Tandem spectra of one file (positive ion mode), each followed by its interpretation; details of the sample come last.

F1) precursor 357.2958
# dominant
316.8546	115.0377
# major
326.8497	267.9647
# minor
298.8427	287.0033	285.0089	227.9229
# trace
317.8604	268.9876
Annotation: Best ion formula, uncertain: C21H41O4+. Some main peaks are unassigned, so the spectrum may be mixed. RT 4.3 min.

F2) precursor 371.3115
# dominant
129.0531 [C6H9O3+]	111.0428 [C6H7O2+]
# major
355.0654	285.0067	101.0586 [C5H9O2+]
# minor
361.9568	268.2603	266.9954	195.0340	147.0632 [C6H11O4+]
Annotation: Likely formula C22H42O4 ([M+H]+, ion C22H43O4+). Likely class: Fatty Acyls. RT 4.4 min.
Candidates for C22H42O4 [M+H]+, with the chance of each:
Di(2-ethylhexyl) adipate, CCCCC(CC)COC(=O)CCCCC(=O)OCC(CC)CCCC, p=30%
Dioctyl adipate, CCCCCCCCOC(=O)CCCCC(=O)OCCCCCCCC, p=7%
something else, p=63%

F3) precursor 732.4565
# dominant
270.1779 [C13H24N3O3+]
# major
171.1109 [C8H15N2O2+]
# minor
383.2628	237.1196	227.1719	225.1568 [C12H21N2O2+]	213.1568 [C11H21N2O2+]	199.1776 [C11H23N2O+]	184.0712	143.1162 [C7H15N2O+]
Annotation: Likely formula C37H61N7O8 ([M+H]+, ion C37H62N7O8+). RT 4.4 min.

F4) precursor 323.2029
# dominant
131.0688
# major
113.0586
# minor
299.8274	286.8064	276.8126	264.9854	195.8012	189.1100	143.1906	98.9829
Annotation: Ranked ion formulas (unconfirmed): C15H31O7+ 0.14. Low-mass fragments fit 113.0586 C6H9O2+. RT 4.4 min.

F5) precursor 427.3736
# dominant
111.0429 [C6H7O2+]
# major
129.0532 [C6H9O3+]	101.0587 [C5H9O2+]
# minor
269.2079 [C16H29O3+]
# trace
377.8773	318.8512	164.9195	147.0645 [C6H11O4+]	107.0469	105.8516
Annotation: Likely formula C26H50O4 ([M+H]+, ion C26H51O4+). RT 4.5 min.
Candidates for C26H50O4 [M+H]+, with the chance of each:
bis(8-methylnonyl) hexanedioate, CC(C)CCCCCCCOC(=O)CCCCC(=O)OCCCCCCCC(C)C, p=21%
didecyl hexanedioate, CCCCCCCCCCOC(=O)CCCCC(=O)OCCCCCCCCCC, p=8%
bis(5-methyl-2-propan-2-ylhexyl) hexanedioate, CC(C)CCC(COC(=O)CCCCC(=O)OCC(CCC(C)C)C(C)C)C(C)C, p=3%
something else, p=68%

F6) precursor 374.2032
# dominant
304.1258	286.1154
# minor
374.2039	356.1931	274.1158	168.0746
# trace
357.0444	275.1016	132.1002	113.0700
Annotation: Ranked ion formulas (unconfirmed): C20H28N3O4+ 0.67; C16H34NNaO5P+ 0.18. Top candidate: [M+H]+ of C20H27N3O4. If C20H28N3O4+: assigned ions: 356.1931 C20H26N3O3+, 304.1258 C15H18N3O4+, 286.1154 C15H16N3O3+, 274.1158 C14H16N3O3+, 168.0746 C7H10N3O2+. RT 4.8 min.

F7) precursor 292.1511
# dominant
124.0744 [C7H10NO+]
# minor
292.1501 [precursor]	142.0845 [C7H12NO2+]
# trace
262.0721	261.0349	227.9212	170.1273	133.0630	128.9518	105.0693
Annotation: Best ion formula, uncertain: C16H22NO4+. RT 4.9 min.

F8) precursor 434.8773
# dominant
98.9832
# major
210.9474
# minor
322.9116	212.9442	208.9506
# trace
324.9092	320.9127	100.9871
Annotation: Likely inorganic or metal-containing ion. RT 5.0 min.

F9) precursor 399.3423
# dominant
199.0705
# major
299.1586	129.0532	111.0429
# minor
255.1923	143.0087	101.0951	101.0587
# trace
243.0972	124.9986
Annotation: Likely formula C24H46O4 ([M+H]+, ion C24H47O4+). Some main peaks are unassigned, so the spectrum may be mixed. RT 5.1 min.

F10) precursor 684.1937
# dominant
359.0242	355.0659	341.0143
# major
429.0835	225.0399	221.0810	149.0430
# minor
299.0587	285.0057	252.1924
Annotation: Low-mass fragments fit 149.0430 C5H9O5+. RT 5.2 min.

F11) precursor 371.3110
# dominant
355.0655	129.0531 [C6H9O3+]	111.0429 [C6H7O2+]
# major
285.0063	268.2599	195.0334	101.0586 [C5H9O2+]
# minor
371.3146 [precursor]	361.9571	147.0635 [C6H11O4+]
Annotation: Tentatively Di(2-ethylhexyl) adipate, CCCCC(CC)COC(=O)CCCCC(=O)OCC(CC)CCCC (C22H42O4, [M+H]+). RT 5.4 min.
Candidates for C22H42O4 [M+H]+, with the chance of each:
Di(2-ethylhexyl) adipate, CCCCC(CC)COC(=O)CCCCC(=O)OCC(CC)CCCC, p=65%
Dioctyl adipate, CCCCCCCCOC(=O)CCCCC(=O)OCCCCCCCC, p=8%
6-hexadecoxy-6-oxohexanoic acid, CCCCCCCCCCCCCCCCOC(=O)CCCCC(=O)O, p=3%
something else, p=24%

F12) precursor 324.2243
# dominant
254.1469 [C12H20N3O3+ (C5H10 lost)]	142.0958 [C6H12N3O+]
# major
212.1731 [C11H22N3O+]	210.1575 [C11H20N3O+]	186.0850 [C7H12N3O3+]	113.0697 [C5H9N2O+]
# minor
306.2503	195.1466 [C11H19N2O+]	193.1312 [C11H17N2O+]	130.0961 [C5H12N3O+]
Annotation: Best ion formula, uncertain: C17H30N3O3+. RT 5.4 min.

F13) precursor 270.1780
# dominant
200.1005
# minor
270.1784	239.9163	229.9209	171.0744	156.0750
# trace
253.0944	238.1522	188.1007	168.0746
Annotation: Ranked ion formulas (unconfirmed): C13H24N3O3+ 0.23. Low-mass fragments fit 171.0744 C7H11N2O3+, 156.0750 C6H10N3O2+. RT 5.5 min.

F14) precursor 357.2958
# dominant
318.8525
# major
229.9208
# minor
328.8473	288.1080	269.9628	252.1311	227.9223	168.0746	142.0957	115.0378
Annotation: The ion is C21H41O4+. A better scan would help confirm this. Some main peaks are unassigned, so the spectrum may be mixed. RT 5.6 min.

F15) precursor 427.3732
# dominant
129.0531 [C6H9O3+]	111.0428 [C6H7O2+]
# major
101.0587 [C5H9O2+]
# minor
147.0632 [C6H11O4+]
# trace
419.1931	304.2321	281.9672	269.2057	219.1091	164.9189
Annotation: Likely formula C26H50O4 ([M+H]+, ion C26H51O4+). Likely class: Fatty Acyls. RT 5.6 min.
Candidates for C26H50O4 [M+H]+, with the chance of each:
bis(8-methylnonyl) hexanedioate, CC(C)CCCCCCCOC(=O)CCCCC(=O)OCCCCCCCC(C)C, p=21%
didecyl hexanedioate, CCCCCCCCCCOC(=O)CCCCC(=O)OCCCCCCCCCC, p=8%
bis(5-methyl-2-propan-2-ylhexyl) hexanedioate, CC(C)CCC(COC(=O)CCCCC(=O)OCC(CCC(C)C)C(C)C)C(C)C, p=3%
something else, p=68%

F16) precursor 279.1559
# dominant
149.0215 [C8H5O3+]
# major
261.2180	261.0878	201.0445	105.0324 [C7H5O+]
# minor
261.1791	261.1423	233.0936	133.0263 [C8H5O2+]	95.0845 [C7H11+]
Annotation: Likely formula C16H22O4 ([M+H]+, ion C16H23O4+). A better scan would help confirm this. RT 5.7 min.

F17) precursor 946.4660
# dominant
721.3838 [C40H58NaO10+]
# minor
946.4631 [precursor]	928.4547 [C47H71NNaO16+ (H2O lost)]	884.4673 [C46H71NNaO14+ (CH2O3 lost)]	783.3844 [C41H60NaO13+]	765.3749 [C41H58NaO12+]	739.3931 [C40H60NaO11+]	723.3990 [C40H60NaO10+]	703.3723 [C40H56NaO9+]	643.3383 [C34H52NaO10+]
Annotation: Tentatively CC1C=CC=CC=CC=CC=CC=CC=CC(OC2OC(C)C(O)C(N)C2O)CC2OC(O)(CC(O)C(O)CCC(O)CC(O)CC(O)CC(=O)OC(C)C(C)C1O)CC(O)C2C(=O)O or a related isomer (C47H73NO17, [M+Na]+). RT 5.8 min.
Candidates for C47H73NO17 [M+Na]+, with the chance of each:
Amphotericin B, CC1C=CC=CC=CC=CC=CC=CC=CC(OC2OC(C)C(O)C(N)C2O)CC2OC(O)(CC(O)CC(O)C(O)CCC(O)CC(O)CC(=O)OC(C)C(C)C1O)CC(O)C2C(=O)O, p=30%
CC1C=CC=CC=CC=CC=CC=CC=CC(OC2OC(C)C(O)C(N)C2O)CC2OC(O)(CC(O)C(O)CCC(O)CC(O)CC(O)CC(=O)OC(C)C(C)C1O)CC(O)C2C(=O)O, p=19%
AmBiosone, CC1C=CC=CC=CC=CC=CC=CC=CC(OC2OC(C)C(O)C(N)C2O)CC2OC(O)(CC(O)CC(O)CCC(O)C(O)CC(O)CC(=O)OC(C)C(C)C1O)CC(O)C2C(=O)O, p=15%
CC1C=CC=CC=CC=CC=CC=CC=CC(OC2OC(C)C(O)C(N)C2O)CC2OC(CC(O)C2C(=O)O)C(O)C(O)CC(O)C(O)CCC(O)CC(O)CC(=O)OC(C)C(C)C1O, p=4%
something else, p=32%

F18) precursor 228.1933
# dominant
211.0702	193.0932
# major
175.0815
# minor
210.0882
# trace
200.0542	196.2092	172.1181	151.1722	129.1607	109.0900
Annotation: The ion is C13H26NO2+. A better scan would help confirm this. Some main peaks are unassigned, so the spectrum may be mixed. RT 6.0 min.

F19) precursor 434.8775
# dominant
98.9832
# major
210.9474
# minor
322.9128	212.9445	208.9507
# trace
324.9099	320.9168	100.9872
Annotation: Likely inorganic or metal-containing ion. RT 6.2 min.

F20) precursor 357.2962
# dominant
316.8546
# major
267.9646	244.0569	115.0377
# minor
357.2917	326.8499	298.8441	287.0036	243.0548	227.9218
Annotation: Best ion formula, uncertain: C21H41O4+. Some main peaks are unassigned, so the spectrum may be mixed. RT 6.2 min.

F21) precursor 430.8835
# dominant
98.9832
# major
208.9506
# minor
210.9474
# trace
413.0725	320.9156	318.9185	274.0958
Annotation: Likely inorganic or metal-containing ion. RT 6.5 min.

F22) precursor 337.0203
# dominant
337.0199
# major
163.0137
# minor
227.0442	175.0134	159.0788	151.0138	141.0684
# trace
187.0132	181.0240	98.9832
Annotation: Likely calcium adduct ion: CaC13H13O8+. RT 6.5 min.

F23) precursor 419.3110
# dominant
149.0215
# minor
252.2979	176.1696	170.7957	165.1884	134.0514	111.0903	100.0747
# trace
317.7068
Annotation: Ranked ion formulas (unconfirmed): C26H43O4+ 0.35. Low-mass fragments fit 111.0903 C6H11N2+, 100.0747 C5H10NO+. RT 6.6 min.

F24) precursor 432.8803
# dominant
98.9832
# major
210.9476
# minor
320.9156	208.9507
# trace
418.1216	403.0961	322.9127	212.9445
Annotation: Likely inorganic or metal-containing ion. RT 6.6 min.

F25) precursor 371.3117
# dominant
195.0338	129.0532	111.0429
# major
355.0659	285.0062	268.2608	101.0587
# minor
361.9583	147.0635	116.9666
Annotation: The ion is C22H43O4+. RT 6.6 min.

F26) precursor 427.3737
# dominant
129.0533 [C6H9O3+]	111.0430 [C6H7O2+]
# major
101.0588 [C5H9O2+]
# minor
269.2093
# trace
370.8405	201.0594	164.9206	147.0641 [C6H11O4+]	99.1155	96.0802
Annotation: Likely formula C26H50O4 ([M+H]+, ion C26H51O4+). Likely class: Fatty Acyls. RT 6.7 min.
Candidates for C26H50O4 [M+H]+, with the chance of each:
bis(8-methylnonyl) hexanedioate, CC(C)CCCCCCCOC(=O)CCCCC(=O)OCCCCCCCC(C)C, p=21%
didecyl hexanedioate, CCCCCCCCCCOC(=O)CCCCC(=O)OCCCCCCCCCC, p=8%
bis(5-methyl-2-propan-2-ylhexyl) hexanedioate, CC(C)CCC(COC(=O)CCCCC(=O)OCC(CCC(C)C)C(C)C)C(C)C, p=3%
something else, p=68%

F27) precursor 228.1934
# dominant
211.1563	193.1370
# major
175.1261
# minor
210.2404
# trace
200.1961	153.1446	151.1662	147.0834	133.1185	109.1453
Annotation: The ion is C13H26NO2+. A better scan would help confirm this. Some main peaks are unassigned, so the spectrum may be mixed. RT 7.1 min.

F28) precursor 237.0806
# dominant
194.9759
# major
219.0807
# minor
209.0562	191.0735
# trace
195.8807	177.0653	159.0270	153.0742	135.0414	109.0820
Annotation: Likely calcium adduct ion: CaC8H21O3S+. A better scan would help confirm this. RT 7.1 min.

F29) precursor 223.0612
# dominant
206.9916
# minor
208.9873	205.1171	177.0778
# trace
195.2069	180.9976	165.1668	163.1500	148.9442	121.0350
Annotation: Likely siloxane background ion. A better scan would help confirm this. RT 7.1 min.

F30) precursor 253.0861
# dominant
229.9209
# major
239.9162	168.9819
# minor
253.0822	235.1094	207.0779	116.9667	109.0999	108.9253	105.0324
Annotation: Low-mass fragments fit 109.0999 C8H13+. RT 7.4 min.

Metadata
Species: Homo sapiens
Acquired on: LTQ Orbitrap Velos
Strain: Calu-3
Material: cultured lung cells, lipid extract
Treatment: pandemic H1N1 influenza virus (Cal04)
Method: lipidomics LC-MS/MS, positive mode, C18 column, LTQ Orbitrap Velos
Time: 24 h
Extract: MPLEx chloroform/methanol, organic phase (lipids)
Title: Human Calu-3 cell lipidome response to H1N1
Keywords: omics, lipidomics, H7N9
